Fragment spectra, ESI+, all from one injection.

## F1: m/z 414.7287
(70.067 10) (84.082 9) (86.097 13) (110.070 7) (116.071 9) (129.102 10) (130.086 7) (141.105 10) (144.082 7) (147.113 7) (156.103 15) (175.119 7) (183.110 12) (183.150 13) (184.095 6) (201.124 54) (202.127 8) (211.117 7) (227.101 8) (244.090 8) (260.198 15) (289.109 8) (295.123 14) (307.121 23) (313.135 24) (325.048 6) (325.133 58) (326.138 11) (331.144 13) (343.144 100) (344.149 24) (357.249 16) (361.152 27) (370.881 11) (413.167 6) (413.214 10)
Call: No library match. Formula: undetermined. By mass alone: 147.113 C6H15N2O2+, 144.082 C10H10N+, 116.071 C5H10NO2+, 86.097 C5H12N+, 84.082 C5H10N+. It comes off at 162 s.

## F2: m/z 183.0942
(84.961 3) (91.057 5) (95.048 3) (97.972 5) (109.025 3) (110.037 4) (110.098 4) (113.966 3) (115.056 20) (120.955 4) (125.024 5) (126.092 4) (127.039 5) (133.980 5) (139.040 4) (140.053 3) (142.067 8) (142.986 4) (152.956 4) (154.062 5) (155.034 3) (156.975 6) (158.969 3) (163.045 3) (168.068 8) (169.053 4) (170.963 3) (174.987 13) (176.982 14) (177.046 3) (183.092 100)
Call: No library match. Formula: undetermined. By mass alone: 115.056 C9H7+. It comes off at 175 s.

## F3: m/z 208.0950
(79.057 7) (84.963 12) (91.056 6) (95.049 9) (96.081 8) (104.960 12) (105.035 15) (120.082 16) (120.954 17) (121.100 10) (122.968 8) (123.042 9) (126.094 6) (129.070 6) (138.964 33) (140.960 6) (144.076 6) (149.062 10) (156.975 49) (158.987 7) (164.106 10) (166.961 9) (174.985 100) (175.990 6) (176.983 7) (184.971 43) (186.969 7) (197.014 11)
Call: Ion formula C9H15NNaO3+; adduct and structure open. This ion alone may not settle the call. Much of the strong signal is not assigned to this ion. It comes off at 176 s.

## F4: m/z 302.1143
(119.061 11) [C7H7N2+] (137.048 5) (138.055 18) [C7H8NO2+] (147.056 3) (148.064 9) (149.072 100) [C8H9N2O+] (150.074 7) (152.072 19) [C8H10NO2+] (153.079 33) [C8H11NO2+•] (165.067 20) [C8H9N2O2+] (166.073 3) (302.115 9) [C15H16N3O4+ precursor]
Call: Tentatively Cc1ncc(CO)c(C=NNc2ccc(C(=O)O)cc2)c1O (C15H15N3O4, [M+H]+). Confidence 0.54. It comes off at 182 s.
Candidates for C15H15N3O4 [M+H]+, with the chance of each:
Cc1ncc(CO)c(C=NNc2ccc(C(=O)O)cc2)c1O (0.54)
Cc1ncc(CO)c(C=NN=Cc2ccc(O)c(O)c2)c1O (0.06)
Cc1ncc(CO)c(C=NNC(=O)c2ccc(O)cc2)c1O (0.04)
Cc1ncc(CO)c(C=NNc2cccc(C(=O)O)c2)c1O (0.03)
other (0.33)

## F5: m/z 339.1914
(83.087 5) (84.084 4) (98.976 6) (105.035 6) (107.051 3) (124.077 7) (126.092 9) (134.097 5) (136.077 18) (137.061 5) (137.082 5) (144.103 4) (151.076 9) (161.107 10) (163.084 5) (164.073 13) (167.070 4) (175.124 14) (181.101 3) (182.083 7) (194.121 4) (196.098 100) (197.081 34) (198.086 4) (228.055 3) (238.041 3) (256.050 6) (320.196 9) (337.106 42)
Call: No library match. Formula: undetermined. By mass alone: 124.077 C7H10NO+, 83.087 C6H11+. It comes off at 188 s.

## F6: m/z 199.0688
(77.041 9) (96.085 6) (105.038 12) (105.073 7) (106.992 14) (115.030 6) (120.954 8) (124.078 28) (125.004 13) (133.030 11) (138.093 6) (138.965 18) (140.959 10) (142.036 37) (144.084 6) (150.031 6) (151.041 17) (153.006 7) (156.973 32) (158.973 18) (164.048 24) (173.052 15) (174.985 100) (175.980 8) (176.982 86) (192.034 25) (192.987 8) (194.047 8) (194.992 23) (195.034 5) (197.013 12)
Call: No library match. Formula: undetermined. By mass alone: 138.093 C8H12NO+, 124.078 C7H10NO+. It comes off at 190 s.

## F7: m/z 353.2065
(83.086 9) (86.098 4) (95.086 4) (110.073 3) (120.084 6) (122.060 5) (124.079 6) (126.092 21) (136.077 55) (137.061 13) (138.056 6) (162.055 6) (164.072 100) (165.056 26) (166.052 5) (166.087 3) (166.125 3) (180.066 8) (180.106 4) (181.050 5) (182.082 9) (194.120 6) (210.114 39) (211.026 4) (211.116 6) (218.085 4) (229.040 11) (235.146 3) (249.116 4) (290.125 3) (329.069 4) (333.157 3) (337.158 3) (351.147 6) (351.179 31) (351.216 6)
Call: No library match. Formula: undetermined. By mass alone: 138.056 C7H8NO2+, 83.086 C6H11+. It comes off at 195 s.

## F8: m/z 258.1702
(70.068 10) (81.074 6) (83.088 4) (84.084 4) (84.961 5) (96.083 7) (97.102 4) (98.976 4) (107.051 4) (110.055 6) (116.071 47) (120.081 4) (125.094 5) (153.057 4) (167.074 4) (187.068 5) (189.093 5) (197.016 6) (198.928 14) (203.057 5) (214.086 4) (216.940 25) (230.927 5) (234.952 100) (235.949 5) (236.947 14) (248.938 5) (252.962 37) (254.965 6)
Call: Tentative composition C13H24NO4+. The call may need more than this one scan. Much of the strong signal is not assigned to this ion. It comes off at 201 s.

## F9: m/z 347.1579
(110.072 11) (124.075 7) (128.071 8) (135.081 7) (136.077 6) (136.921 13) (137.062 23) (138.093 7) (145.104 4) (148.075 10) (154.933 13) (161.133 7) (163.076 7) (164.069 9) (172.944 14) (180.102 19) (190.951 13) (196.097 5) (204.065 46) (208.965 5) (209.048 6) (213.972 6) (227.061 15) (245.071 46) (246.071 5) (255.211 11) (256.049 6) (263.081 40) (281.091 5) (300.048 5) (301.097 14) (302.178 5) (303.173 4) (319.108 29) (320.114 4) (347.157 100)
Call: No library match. Formula: undetermined. By mass alone: 161.133 C12H17+, 137.062 C8H9O2+, 136.077 C8H10NO+. It comes off at 204 s.

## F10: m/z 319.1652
(108.082 17) [C7H10N+] (133.066 18) [C9H9O+] (136.077 33) [C8H10NO+] (138.093 14) (149.062 13) (152.072 13) [C8H10NO2+] (153.056 18) [C8H9O3+] (162.093 12) [C10H12NO+] (166.087 13) [C9H12NO2+] (167.071 64) [C9H11O3+] (168.077 13) (178.088 13) [C10H12NO2+] (180.103 15) [C10H14NO2+] (181.051 14) [C9H9O4+] (190.041 17) (196.098 100) [C10H14NO3+] (197.103 16) (200.109 12) [C13H14NO+] (202.123 13) [C13H16NO+] (216.054 21) [C11H8N2O3+•] (227.115 13) [C11H17NO4+•] (231.074 13) (231.113 20) [C13H15N2O2+] (240.085 51) (241.133 13) [C12H19NO4+•] (245.036 17) (246.110 14) (246.138 100) [C14H18N2O2+•] (247.086 21) [C13H13NO4+•] (247.144 41) [C14H19N2O2+] (257.165 66) [C16H21N2O+] (283.143 22) (285.124 13) [C16H17N2O3+] (301.155 30) [C17H21N2O3+] (302.153 13) (319.166 17) [C17H23N2O4+ precursor]
Call: Ion C17H23N2O4+, likely [M+H]+ of C17H22N2O4; structure open. This scan alone may not settle the call. Confidence 0.84. It comes off at 207 s.

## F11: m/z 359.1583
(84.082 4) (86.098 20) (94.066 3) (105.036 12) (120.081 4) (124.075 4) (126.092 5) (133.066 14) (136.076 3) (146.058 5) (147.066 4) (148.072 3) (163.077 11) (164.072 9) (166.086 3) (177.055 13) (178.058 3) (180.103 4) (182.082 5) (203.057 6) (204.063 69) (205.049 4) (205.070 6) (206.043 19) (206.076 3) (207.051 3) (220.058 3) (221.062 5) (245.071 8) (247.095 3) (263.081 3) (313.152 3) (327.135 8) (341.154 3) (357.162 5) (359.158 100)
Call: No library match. Formula: undetermined. By mass alone: 120.081 C8H10N+, 86.098 C5H12N+, 84.082 C5H10N+. Possible markers: 86.098 (leucine or isoleucine immonium). It comes off at 208 s.

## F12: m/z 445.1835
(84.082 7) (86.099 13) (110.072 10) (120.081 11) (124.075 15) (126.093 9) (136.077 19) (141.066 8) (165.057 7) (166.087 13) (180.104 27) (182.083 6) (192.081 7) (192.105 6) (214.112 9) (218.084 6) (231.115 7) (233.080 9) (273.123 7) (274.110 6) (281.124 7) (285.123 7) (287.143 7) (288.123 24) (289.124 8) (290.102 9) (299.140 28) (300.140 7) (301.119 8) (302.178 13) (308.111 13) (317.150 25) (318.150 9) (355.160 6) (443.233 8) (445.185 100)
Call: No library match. Ranked ion formulas (unconfirmed): C19H29N2O10+ 0.09. By mass alone: 141.066 C6H9N2O2+, 136.077 C8H10NO+, 120.081 C8H10N+, 84.082 C5H10N+. Possible markers: 136.077 (tyrosine immonium), 120.081 (phenylalanine immonium), 84.082 (lysine or pipecolate immonium). It comes off at 213 s.

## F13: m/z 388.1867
(70.066 19) [C4H8N+] (110.073 12) (112.091 8) (120.082 9) [C8H10N+] (126.096 7) (133.067 53) (136.076 7) [C8H10NO+] (137.060 9) [C8H9O2+] (151.039 6) [C8H7O3+] (159.091 22) (163.074 11) [C8H9N3O+•] (166.089 8) (179.073 8) [C10H11O3+] (180.102 11) [C10H14NO2+] (186.092 7) [C12H12NO+] (191.072 80) [C11H11O3+] (192.072 9) (200.109 6) [C13H14NO+] (221.094 8) [C11H13N2O3+] (230.175 8) (233.079 12) [C11H11N3O3+•] (245.068 8) (250.115 7) (251.097 7) (278.084 10) [C17H12NO3+] (283.142 7) (311.127 8) (317.104 7) (329.136 7) (353.146 20) (364.912 9) (365.136 8) (370.171 9) (371.164 13) [C20H23N2O5+] (386.214 8) (388.188 100) [C20H26N3O5+ precursor]
Call: Tentative composition C20H26N3O5+. Confidence 0.54. It comes off at 214 s.

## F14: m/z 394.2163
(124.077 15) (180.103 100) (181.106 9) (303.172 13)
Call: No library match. Ranked ion formulas (unconfirmed): C20H32N3O3S+ 0.26. It comes off at 217 s.

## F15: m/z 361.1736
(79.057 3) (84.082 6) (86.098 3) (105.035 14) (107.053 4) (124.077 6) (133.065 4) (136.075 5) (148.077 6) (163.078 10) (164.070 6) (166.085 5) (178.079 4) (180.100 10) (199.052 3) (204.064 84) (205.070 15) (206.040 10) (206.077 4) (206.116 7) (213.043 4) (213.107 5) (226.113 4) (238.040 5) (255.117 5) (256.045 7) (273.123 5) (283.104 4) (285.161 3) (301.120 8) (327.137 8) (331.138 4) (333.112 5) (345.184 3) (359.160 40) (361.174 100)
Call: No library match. Formula: undetermined. By mass alone: 124.077 C7H10NO+, 84.082 C5H10N+. It comes off at 218 s.

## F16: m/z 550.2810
(120.957 7) (156.104 10) (161.134 6) [C12H17+] (180.102 4) (255.212 27) [C19H27+] (256.215 6) (337.106 20) (338.106 6) (375.127 4) [C18H24NaO5S+] (375.159 8) [C19H28NaO4S+] (412.323 9) [C25H43NNaO2+] (432.290 3) (434.305 8) (435.296 3) (485.234 3) (530.255 6) (532.270 100) [C27H43NNaO6S+] (533.274 33) (534.274 10) (550.280 17) [C27H45NNaO7S+ precursor]
Call: Ion C27H45NNaO7S+, likely [M+Na]+ of C27H45NO7S; structure open. Class: Steroids and steroid derivatives. This ion alone may not settle the call. Confidence 0.88. It comes off at 227 s.

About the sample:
Organism or sample type: Homo sapiens
Instrument: impact
Clinical group: type 1 diabetes
Material: feces
Method: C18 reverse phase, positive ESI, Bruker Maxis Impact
Extract: methanol-water (1:1)
Project: SEED Grants - - Fecal
